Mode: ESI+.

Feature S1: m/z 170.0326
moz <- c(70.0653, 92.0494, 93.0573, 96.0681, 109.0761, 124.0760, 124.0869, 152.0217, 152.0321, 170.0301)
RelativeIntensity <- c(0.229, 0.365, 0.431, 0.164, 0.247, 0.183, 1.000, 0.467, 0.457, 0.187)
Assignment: Best ion formula, uncertain: C4H9KN3O2+. This ion alone may not settle the call. Elutes at 0.5 min.

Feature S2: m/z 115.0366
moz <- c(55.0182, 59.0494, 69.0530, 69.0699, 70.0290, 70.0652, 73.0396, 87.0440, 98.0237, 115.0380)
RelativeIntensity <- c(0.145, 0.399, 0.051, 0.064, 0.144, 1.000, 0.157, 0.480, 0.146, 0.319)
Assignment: Small ions: 73.0396 C2H5N2O+, 70.0290 C3H4NO+, 59.0494 C3H7O+. Elutes at 0.5 min.

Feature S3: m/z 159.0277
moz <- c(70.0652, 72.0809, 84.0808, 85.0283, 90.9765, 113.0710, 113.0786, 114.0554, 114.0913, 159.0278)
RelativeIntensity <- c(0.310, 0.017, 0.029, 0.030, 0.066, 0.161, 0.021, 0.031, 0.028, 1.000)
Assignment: Best ion formula, uncertain: C5H4N4NaO+. Possibly formed in the source. Elutes at 0.5 min.

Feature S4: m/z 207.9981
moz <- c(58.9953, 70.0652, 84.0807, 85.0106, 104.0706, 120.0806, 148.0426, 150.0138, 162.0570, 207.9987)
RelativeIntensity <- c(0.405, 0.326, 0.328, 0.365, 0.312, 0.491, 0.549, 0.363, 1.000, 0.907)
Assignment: Best ion formula, uncertain: C5H8KNNaO4+. This ion alone may not settle the call. Much of the strong signal is not assigned to this ion. Elutes at 0.5 min.

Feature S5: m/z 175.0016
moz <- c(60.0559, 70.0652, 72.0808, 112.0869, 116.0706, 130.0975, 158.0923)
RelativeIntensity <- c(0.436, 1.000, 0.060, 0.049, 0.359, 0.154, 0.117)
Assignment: Unassigned. Elutes at 0.5 min.

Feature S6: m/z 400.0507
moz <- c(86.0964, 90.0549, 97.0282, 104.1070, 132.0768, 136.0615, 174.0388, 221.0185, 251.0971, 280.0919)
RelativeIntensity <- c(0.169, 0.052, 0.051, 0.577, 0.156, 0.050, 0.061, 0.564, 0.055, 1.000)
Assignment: Small ions: 136.0615 C5H6N5+, 104.1070 C5H14NO+, 97.0282 C5H5O2+, 90.0549 C3H8NO2+, 86.0964 C5H12N+. Elutes at 0.5 min.

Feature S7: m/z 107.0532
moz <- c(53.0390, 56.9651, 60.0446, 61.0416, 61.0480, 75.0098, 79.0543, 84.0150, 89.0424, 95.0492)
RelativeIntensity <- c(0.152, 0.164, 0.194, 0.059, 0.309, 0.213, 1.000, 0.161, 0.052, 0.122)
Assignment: The ion is C3H8NO3+. What was isolated is the M+1 isotope of that ion. Elutes at 0.5 min.

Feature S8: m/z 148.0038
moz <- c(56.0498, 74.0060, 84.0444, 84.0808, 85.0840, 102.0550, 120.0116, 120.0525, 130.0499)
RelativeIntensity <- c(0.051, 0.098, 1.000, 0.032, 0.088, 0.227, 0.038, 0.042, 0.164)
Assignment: The ion is C2H7NNaO3S+. This ion alone may not settle the call. Much of the strong signal is not assigned to this ion. Elutes at 0.5 min.

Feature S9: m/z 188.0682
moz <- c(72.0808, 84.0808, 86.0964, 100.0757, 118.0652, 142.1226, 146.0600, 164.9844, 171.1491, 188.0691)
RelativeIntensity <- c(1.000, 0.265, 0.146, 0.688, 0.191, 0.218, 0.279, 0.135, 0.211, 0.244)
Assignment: Best ion formula, uncertain: C9H11NNaO2+. This ion alone may not settle the call. Elutes at 0.5 min.

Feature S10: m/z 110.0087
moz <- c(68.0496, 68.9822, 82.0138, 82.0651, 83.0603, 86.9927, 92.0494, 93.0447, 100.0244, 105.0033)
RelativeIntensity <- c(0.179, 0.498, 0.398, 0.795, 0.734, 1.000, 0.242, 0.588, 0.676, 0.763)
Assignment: Probably not a sample metabolite as such: magnesium adduct ion, MgC3H4NO2+. Elutes at 0.5 min.

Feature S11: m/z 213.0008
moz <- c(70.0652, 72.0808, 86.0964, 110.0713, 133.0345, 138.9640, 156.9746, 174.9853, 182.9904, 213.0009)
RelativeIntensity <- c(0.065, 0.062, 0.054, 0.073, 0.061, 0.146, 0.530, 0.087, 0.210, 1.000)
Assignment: Mass differences fit CH2O to 182.9904, HPO3 to 133.0345. Elutes at 0.6 min.

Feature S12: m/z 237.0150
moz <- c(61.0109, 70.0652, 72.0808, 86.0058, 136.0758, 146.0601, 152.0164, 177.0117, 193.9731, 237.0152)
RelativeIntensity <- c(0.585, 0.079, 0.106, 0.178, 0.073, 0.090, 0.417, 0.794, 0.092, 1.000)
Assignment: Tentatively 2-(4,5-dihydro-1,3-thiazol-2-yl)-1,3-benzothiazol-6-ol, Oc1ccc2nc(C3=NCCS3)sc2c1 (C10H8N2OS2, [M+H]+). Elutes at 0.6 min.
Candidates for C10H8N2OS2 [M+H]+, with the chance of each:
- 0.51 2-(4,5-dihydro-1,3-thiazol-2-yl)-1,3-benzothiazol-6-ol, Oc1ccc2nc(C3=NCCS3)sc2c1
- 0.49 not listed
Assigned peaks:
- 237.0152 C10H9N2OS2+ precursor
- 177.0117 C8H5N2OS+ (C2H4S lost)
- 152.0164 C7H6NOS+ (C3H3NS lost)
- 146.0601 C9H8NO+ (CHNS2 lost)
- 86.0058 C3H4NS+ (C7H5NOS lost)
- 61.0109 C2H5S+ (C8H4N2OS lost)

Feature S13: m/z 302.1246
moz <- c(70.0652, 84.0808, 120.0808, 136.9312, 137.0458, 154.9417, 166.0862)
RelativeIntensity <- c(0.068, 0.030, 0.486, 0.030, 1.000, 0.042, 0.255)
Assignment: Candidate ion formulas, none certain: C14H16N5O3+ (score 0.87, explains 87%). If right, neutral C14H15N5O3, [M+H]+. If C14H16N5O3+: peaks explained: 166.0862 C9H12NO2+, 137.0458 C5H5N4O+, 120.0808 C8H10N+, 70.0652 C4H8N+. Elutes at 0.6 min.

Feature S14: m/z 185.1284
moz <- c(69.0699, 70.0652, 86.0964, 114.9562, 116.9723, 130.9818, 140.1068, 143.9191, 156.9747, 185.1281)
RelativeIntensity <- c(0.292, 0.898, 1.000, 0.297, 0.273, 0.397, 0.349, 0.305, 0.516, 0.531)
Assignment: Best ion formula, uncertain: C9H17N2O2+. Class: Carboxylic acids and derivatives. Elutes at 0.6 min.
Candidates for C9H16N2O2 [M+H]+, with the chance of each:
- 0.11 3-methyl-6-(2-methylpropyl)piperazine-2,5-dione, CC(C)CC1NC(=O)C(C)NC1=O
- 0.08 3-[(2S)-Butan-2-yl]-6-methylpiperazine-2,5-dione, CCC(C)C1NC(=O)C(C)NC1=O
- 0.81 not listed
Assigned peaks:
- 185.1281 C9H17N2O2+ precursor
- 140.1068 C8H14NO+ (CH3NO lost)
- 86.0964 C5H12N+ (C4H5NO2 lost)
- 70.0652 C4H8N+ (C5H9NO2 lost)
- 69.0699 C5H9+ (C4H8N2O2 lost)

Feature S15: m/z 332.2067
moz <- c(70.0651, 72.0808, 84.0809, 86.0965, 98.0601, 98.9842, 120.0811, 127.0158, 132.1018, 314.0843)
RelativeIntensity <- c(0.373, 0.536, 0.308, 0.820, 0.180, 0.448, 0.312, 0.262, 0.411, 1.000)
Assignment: Likely formula C16H29NO6 ([M+H]+, ion C16H30NO6+). Elutes at 0.6 min.
Candidates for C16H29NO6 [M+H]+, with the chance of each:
- 0.16 3-hydroxyundecanoyl glutamic acid, CCCCCCCCC(O)CC(=O)NC(CCC(=O)O)C(=O)O (in silico)
- 0.84 not listed
Assigned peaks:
- 132.1018 C6H14NO2+
- 120.0811 C8H10N+
- 98.0601 C5H8NO+
- 86.0965 C5H12N+
- 84.0809 C5H10N+
- 72.0808 C4H10N+
- 70.0651 C4H8N+

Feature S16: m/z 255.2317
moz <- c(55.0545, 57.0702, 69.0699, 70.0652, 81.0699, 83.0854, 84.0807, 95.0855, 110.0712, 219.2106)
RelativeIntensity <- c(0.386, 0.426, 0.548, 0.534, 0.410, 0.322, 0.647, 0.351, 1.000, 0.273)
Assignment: Mass differences fit 2 H2O to 219.2106. Small ions: 95.0855 C7H11+, 83.0854 C6H11+, 81.0699 C6H9+, 69.0699 C5H9+, 57.0702 C4H9+, 55.0545 C4H7+. Elutes at 0.6 min.

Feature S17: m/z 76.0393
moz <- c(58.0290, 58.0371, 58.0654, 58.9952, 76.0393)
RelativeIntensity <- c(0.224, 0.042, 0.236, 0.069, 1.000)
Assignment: Likely formula C2H5NO2 ([M+H]+, ion C2H6NO2+). Elutes at 0.6 min.

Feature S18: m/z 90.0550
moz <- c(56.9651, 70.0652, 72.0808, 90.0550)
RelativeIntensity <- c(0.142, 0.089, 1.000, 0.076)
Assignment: The ion is C3H8NO2+. Much of the strong signal is not assigned to this ion. Elutes at 0.6 min.

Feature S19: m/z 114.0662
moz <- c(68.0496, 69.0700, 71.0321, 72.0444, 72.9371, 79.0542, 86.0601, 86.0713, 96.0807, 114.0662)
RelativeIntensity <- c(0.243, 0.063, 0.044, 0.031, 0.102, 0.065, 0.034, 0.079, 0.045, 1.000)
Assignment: The ion is C4H8N3O+. Elutes at 0.6 min.

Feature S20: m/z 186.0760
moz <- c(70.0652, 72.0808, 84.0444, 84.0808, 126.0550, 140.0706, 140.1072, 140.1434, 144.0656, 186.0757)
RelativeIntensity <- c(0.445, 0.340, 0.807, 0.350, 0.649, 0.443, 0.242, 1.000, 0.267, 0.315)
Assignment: The ion is C8H12NO4+. Elutes at 0.6 min.
Candidates, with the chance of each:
- 0.08 CC(=O)NC1C2OCC(O2)C(O)C1O as [M+H-H2O]+
- 0.03 N-Acetyl-D-Mannosamine, CC(=O)NC(C=O)C(O)C(O)C(O)CO as [M+H-2H2O]+
- 0.89 not listed
Assigned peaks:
- 186.0757 C8H12NO4+ precursor
- 144.0656 C6H10NO3+ (C2H2O lost)
- 140.0706 C7H10NO2+ (CH2O2 lost)
- 126.0550 C6H8NO2+ (C2H4O2 lost)
- 84.0808 C5H10N+ (C3H2O4 lost)
- 84.0444 C4H6NO+ (C4H6O3 lost)
- 72.0808 C4H10N+ (C4H2O4 lost)
- 70.0652 C4H8N+ (C4H4O4 lost)

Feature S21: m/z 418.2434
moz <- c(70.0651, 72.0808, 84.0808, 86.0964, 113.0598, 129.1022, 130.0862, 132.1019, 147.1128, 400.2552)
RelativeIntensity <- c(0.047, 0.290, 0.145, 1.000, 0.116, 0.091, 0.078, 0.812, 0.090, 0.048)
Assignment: Best ion formula, uncertain: C20H36NO8+. Elutes at 0.6 min.
Assigned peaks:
- 132.1019 C6H14NO2+
- 130.0862 C6H12NO2+
- 113.0598 C6H9O2+
- 86.0964 C5H12N+
- 84.0808 C5H10N+
- 72.0808 C4H10N+
- 70.0651 C4H8N+

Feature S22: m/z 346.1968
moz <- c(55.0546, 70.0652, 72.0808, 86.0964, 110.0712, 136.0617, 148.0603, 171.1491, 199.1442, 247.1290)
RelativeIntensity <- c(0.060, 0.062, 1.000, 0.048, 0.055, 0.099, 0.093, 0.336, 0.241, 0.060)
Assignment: [M+H]+ of C15H27N3O6; a weak lead is Val-Val-Glu, CC(C)C(N)C(=O)NC(C(=O)NC(CCC(=O)O)C(=O)O)C(C)C or something close to it. Elutes at 0.6 min.
Candidates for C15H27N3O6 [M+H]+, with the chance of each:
- 0.64 Val-Val-Glu, CC(C)C(N)C(=O)NC(C(=O)NC(CCC(=O)O)C(=O)O)C(C)C
- 0.36 not listed
Assigned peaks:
- 247.1290 C10H19N2O5+ (C5H9NO lost)
- 199.1442 C10H19N2O2+ (C5H9NO4 lost)
- 171.1491 C9H19N2O+ (C6H9NO5 lost)
- 148.0603 C5H10NO4+ (C10H18N2O2 lost)
- 110.0712 C5H8N3+
- 86.0964 C5H12N+
- 72.0808 C4H10N+
- 70.0652 C4H8N+
- 55.0546 C4H7+

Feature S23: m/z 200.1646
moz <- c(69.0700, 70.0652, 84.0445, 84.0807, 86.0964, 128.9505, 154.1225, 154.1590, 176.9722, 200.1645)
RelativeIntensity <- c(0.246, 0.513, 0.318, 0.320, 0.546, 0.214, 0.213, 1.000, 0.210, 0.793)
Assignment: Best ion formula, uncertain: C11H22NO2+. Elutes at 0.6 min.
Assigned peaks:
- 200.1645 C11H22NO2+ precursor
- 154.1590 C10H20N+ (CH2O2 lost)
- 154.1225 C9H16NO+ (C2H6O lost)
- 86.0964 C5H12N+ (C6H10O2 lost)
- 84.0807 C5H10N+ (C6H12O2 lost)
- 84.0445 C4H6NO+ (C7H16O lost)
- 70.0652 C4H8N+ (C7H14O2 lost)
- 69.0700 C5H9+ (C6H13NO2 lost)

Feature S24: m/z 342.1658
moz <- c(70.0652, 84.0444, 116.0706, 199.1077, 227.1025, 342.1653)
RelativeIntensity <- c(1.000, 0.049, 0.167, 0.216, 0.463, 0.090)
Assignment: [M+H]+ of C15H23N3O6; probably Pro-Glu-Pro, O=C(O)CCC(NC(=O)C1CCCN1)C(=O)N1CCCC1C(=O)O or a near isomer. Class: Polypeptides. Elutes at 0.7 min.
Candidates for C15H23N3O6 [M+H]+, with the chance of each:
- 0.73 Pro-Glu-Pro, O=C(O)CCC(NC(=O)C1CCCN1)C(=O)N1CCCC1C(=O)O
- 0.27 not listed
Assigned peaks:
- 342.1653 C15H24N3O6+ precursor
- 227.1025 C10H15N2O4+ (C5H9NO2 lost)
- 199.1077 C9H15N2O3+ (C6H9NO3 lost)
- 116.0706 C5H10NO2+
- 84.0444 C4H6NO+
- 70.0652 C4H8N+

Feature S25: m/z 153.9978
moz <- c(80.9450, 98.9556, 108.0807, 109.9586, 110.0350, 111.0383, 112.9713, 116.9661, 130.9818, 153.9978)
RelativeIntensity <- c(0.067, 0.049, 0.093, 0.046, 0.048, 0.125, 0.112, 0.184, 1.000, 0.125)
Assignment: Likely inorganic or metal-containing ion. Elutes at 0.7 min.

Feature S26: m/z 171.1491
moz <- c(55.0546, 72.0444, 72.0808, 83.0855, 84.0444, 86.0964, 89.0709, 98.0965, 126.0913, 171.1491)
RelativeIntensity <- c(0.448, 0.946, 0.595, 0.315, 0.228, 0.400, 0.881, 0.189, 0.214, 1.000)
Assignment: Likely formula C9H18N2O ([M+H]+, ion C9H19N2O+). Elutes at 0.7 min.
Candidates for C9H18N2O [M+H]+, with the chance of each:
- 0.15 3-Cyclohexyl-1,1-dimethylurea, CN(C)C(=O)NC1CCCCC1
- 0.04 [(E)-hex-2-enyl] N,N-dimethylcarbamimidate, CCCC=CCOC(=N)N(C)C
- 0.81 not listed
Assigned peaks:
- 171.1491 C9H19N2O+ precursor
- 126.0913 C7H12NO+ (C2H7N lost)
- 98.0965 C6H12N+ (C3H7NO lost)
- 89.0709 C3H9N2O+ (C6H10 lost)
- 86.0964 C5H12N+ (C4H7NO lost)
- 84.0444 C4H6NO+ (C5H13N lost)
- 83.0855 C6H11+ (C3H8N2O lost)
- 72.0808 C4H10N+ (C5H9NO lost)
- 72.0444 C3H6NO+ (C6H13N lost)
- 55.0546 C4H7+ (C5H12N2O lost)

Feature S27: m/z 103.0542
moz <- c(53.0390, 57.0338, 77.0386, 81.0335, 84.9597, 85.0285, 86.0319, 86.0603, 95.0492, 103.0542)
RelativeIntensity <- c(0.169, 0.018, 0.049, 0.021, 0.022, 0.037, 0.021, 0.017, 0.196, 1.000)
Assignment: The ion is C8H7+. This scan alone may not settle the call. Elutes at 0.7 min.

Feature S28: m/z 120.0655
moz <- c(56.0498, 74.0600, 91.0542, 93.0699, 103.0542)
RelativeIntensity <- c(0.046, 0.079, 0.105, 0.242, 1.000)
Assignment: The ion is C4H10NO3+. Elutes at 0.7 min.

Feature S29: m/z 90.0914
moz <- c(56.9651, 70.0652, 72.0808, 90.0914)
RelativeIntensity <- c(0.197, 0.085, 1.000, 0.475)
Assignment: [M+H]+ of C4H11NO; a weak lead is Dimethylethanolamine, CN(C)CCO or something close to it. Elutes at 0.7 min.
Candidates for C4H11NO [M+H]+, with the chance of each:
- 0.49 Dimethylethanolamine, CN(C)CCO
- 0.51 not listed
Assigned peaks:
- 90.0914 C4H12NO+ precursor
- 72.0808 C4H10N+ (H2O lost)

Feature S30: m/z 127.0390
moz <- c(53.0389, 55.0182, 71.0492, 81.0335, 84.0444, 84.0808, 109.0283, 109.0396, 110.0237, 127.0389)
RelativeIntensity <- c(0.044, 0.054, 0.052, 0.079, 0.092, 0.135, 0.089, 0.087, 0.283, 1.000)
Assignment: Mass differences fit H2O to 109.0283, CH2O2 to 81.0335, C2H2O3 to 53.0389. Small ions: 109.0283 C6H5O2+, 81.0335 C5H5O+, 71.0492 C4H7O+, 55.0182 C3H3O+, 53.0389 C4H5+. Elutes at 0.7 min.

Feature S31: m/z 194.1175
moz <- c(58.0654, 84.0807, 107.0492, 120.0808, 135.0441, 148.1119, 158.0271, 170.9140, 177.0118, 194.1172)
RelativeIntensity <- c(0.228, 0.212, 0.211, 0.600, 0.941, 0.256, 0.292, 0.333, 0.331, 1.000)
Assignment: Likely formula C11H15NO2 ([M+H]+, ion C11H16NO2+). Elutes at 0.7 min.
Assigned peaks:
- 194.1172 C11H16NO2+ precursor
- 148.1119 C10H14N+ (CH2O2 lost)
- 135.0441 C8H7O2+ (C3H9N lost)
- 120.0808 C8H10N+ (C3H6O2 lost)
- 107.0492 C7H7O+ (C4H9NO lost)
- 84.0807 C5H10N+ (C6H6O2 lost)
- 58.0654 C3H8N+ (C8H8O2 lost)

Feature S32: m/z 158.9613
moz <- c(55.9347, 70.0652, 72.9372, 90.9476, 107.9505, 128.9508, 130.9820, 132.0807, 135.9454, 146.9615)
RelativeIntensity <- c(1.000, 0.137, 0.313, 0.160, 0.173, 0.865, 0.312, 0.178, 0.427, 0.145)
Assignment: Likely inorganic or metal-containing ion. Elutes at 0.7 min.

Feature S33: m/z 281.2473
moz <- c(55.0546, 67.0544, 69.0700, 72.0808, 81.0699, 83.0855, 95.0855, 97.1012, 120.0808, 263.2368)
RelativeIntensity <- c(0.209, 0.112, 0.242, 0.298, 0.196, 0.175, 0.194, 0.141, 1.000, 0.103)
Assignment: Mass differences fit H2O to 263.2368. Small ions: 97.1012 C7H13+, 95.0855 C7H11+, 83.0855 C6H11+, 81.0699 C6H9+, 72.0808 C4H10N+, 69.0700 C5H9+, 67.0544 C5H7+, 55.0546 C4H7+. Elutes at 0.7 min.

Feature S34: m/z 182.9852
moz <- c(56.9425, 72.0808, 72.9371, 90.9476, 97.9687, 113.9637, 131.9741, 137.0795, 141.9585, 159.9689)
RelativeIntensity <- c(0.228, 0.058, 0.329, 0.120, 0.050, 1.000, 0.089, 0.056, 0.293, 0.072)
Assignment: Likely inorganic or metal-containing ion. Elutes at 0.7 min.

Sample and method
Organism: Mus musculus
Instrument: Q Exactive
This injection: method: C8 reverse phase, positive mode, Q Exactive ddMS2; distance from anus: 10 cm; health: Chagas disease; material: small intestine tissue; time: 12 days post infection; treatment: Trypanosoma cruzi infection; setting: ileum
Study: Mice GIMap Small-Intestine Positive
Accession: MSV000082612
